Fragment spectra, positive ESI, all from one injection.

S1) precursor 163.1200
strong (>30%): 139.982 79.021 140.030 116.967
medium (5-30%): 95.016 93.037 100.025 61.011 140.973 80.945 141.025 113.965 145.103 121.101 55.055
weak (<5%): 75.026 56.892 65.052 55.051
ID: Formula: undetermined. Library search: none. Retention 2.0 min.

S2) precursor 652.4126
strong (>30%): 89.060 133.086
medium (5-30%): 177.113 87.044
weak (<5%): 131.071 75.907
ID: [M+NH4]+ of C28H58O15, probably HO-PEG14-OH, OCCOCCOCCOCCOCCOCCOCCOCCOCCOCCOCCOCCOCCOCCO. Likely class: Organooxygen compounds. Estimated probability 0.86. Retention 2.0 min.
Assigned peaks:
  m/z 177.113 C8H17O4+ (piece *CCOCCOCCOCCO)
  m/z 133.086 C6H13O3+ (piece *CCOCCOCCO)
  m/z 89.060 C4H9O2+ (piece *CCOCCO)
  m/z 87.044 C4H7O2+
Candidates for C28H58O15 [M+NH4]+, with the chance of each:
  HO-PEG14-OH, OCCOCCOCCOCCOCCOCCOCCOCCOCCOCCOCCOCCOCCOCCO (86%)
  not listed (14%)

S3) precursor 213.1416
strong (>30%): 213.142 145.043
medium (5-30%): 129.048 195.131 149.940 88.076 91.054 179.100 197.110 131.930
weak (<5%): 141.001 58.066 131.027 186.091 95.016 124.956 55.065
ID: Likely inorganic or metal-containing ion. This scan alone may not settle the call. Estimated probability 0.78. Retention 2.1 min.

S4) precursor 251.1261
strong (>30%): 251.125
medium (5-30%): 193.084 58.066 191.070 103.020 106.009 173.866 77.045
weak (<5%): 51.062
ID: Ion formula probably C12H20NaO4+. Another ion of the same compound would help confirm this. Retention 2.1 min.

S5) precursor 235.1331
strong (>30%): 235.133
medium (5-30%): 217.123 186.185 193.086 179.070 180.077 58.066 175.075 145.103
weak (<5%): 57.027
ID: Ion formula probably C14H19O3+. Estimated probability 0.65. Retention 2.1 min.
Assigned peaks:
  m/z 235.133 C14H19O3+ precursor
  m/z 217.123 C14H17O2+
  m/z 193.086 C11H13O3+
  m/z 179.070 C10H11O3+
  m/z 175.075 C11H11O2+

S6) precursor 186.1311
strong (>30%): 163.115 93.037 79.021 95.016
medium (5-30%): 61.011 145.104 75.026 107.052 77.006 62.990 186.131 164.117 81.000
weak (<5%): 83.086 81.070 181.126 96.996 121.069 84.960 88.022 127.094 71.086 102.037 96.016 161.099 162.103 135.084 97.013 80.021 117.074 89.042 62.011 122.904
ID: Ion formula probably C10H20NS+. This scan alone may not settle the call. Some main peaks are unassigned, so the spectrum may be mixed. Retention 2.1 min.

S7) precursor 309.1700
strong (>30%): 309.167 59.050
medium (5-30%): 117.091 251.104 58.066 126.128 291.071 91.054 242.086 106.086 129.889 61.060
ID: Formula: undetermined. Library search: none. Retention 2.1 min.

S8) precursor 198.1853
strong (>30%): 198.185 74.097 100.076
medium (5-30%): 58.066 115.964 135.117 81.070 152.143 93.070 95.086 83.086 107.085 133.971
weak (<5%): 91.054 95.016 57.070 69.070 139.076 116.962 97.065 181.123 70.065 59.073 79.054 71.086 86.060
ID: Likely formula C12H23NO ([M+H]+, ion C12H24NO+). Estimated probability 0.85. Retention 2.1 min.
Assigned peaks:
  m/z 198.185 C12H24NO+ precursor
  m/z 152.143 C10H18N+
  m/z 135.117 C10H15+
  m/z 107.085 C8H11+
  m/z 100.076 C5H10NO+
  m/z 97.065 C6H9O+
  m/z 95.086 C7H11+
  m/z 93.070 C7H9+
  m/z 91.054 C7H7+
  m/z 83.086 C6H11+
  m/z 81.070 C6H9+
  m/z 79.054 C6H7+
  m/z 74.097 C4H12N+
  m/z 71.086 C5H11+
  m/z 70.065 C4H8N+
  m/z 69.070 C5H9+
  m/z 58.066 C3H8N+
  m/z 57.070 C4H9+
Candidates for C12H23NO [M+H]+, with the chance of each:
  Azacyclotridecan-2-one, O=C1CCCCCCCCCCCN1 (14%)
  not listed (86%)

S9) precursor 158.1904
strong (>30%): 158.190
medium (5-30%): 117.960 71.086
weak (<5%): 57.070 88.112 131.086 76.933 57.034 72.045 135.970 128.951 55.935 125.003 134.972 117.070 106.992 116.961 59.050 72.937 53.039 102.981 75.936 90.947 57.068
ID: Ion formula C10H24N+; adduct and structure open. Retention 2.1 min.

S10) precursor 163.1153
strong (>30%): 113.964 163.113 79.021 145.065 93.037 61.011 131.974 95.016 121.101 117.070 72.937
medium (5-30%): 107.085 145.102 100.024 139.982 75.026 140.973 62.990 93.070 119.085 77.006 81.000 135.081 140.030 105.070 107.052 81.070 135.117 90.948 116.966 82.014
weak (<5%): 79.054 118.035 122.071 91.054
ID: Formula: undetermined. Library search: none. Retention 2.2 min.

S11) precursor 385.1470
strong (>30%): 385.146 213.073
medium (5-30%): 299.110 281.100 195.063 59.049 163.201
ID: [M+Na]+ of C16H26O9, probably CC(O)CC(=O)OC(C)CC(=O)OC(C)CC(=O)OC(C)CC(=O)O. Estimated probability 0.77. Retention 2.2 min.
Assigned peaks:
  m/z 385.146 C16H26NaO9+ precursor
  m/z 299.110 C12H20NaO7+
  m/z 281.100 C12H18NaO6+
  m/z 213.073 C8H14NaO5+
  m/z 195.063 C8H12NaO4+
  m/z 59.049 C3H7O+
Candidates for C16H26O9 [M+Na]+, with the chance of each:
  CC(O)CC(=O)OC(C)CC(=O)OC(C)CC(=O)OC(C)CC(=O)O (77%)
  not listed (23%)

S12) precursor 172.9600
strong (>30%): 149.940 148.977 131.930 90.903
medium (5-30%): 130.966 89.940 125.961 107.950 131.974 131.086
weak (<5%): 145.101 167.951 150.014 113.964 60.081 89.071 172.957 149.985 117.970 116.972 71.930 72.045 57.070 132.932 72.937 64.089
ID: Likely inorganic or metal-containing ion. Estimated probability 0.80. Retention 2.2 min.

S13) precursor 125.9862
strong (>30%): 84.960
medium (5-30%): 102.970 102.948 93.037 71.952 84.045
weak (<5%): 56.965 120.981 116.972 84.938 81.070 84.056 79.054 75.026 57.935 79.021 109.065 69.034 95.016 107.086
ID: Likely inorganic or metal-containing ion. Estimated probability 0.80. Retention 2.2 min.

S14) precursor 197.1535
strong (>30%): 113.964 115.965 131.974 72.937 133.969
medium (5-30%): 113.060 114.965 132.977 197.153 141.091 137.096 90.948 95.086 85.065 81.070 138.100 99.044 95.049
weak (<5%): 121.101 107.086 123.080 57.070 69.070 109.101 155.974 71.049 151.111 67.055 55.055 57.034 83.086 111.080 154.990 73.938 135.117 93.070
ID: Likely inorganic or metal-containing ion. Estimated probability 0.80. Retention 2.2 min.

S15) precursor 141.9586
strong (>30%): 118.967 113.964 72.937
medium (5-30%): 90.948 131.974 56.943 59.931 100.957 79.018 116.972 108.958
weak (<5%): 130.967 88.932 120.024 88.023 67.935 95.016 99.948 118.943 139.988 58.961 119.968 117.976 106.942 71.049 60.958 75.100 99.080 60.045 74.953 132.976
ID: Likely inorganic or metal-containing ion. Estimated probability 0.80. Retention 2.2 min.

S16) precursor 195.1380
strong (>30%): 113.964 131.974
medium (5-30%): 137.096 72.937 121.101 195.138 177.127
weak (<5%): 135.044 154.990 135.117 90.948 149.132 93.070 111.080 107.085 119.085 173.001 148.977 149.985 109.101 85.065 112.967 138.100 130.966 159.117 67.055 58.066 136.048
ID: Likely formula C12H18O2 ([M+H]+, ion C12H19O2+). Some main peaks are unassigned, so the spectrum may be mixed. Retention 2.2 min.

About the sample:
MS platform: Q Exactive
Study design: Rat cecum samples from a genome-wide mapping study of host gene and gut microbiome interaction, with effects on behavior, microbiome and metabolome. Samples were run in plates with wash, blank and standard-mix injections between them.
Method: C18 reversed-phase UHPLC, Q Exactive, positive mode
Run type: blank
Project: SEED - Rat Cecum
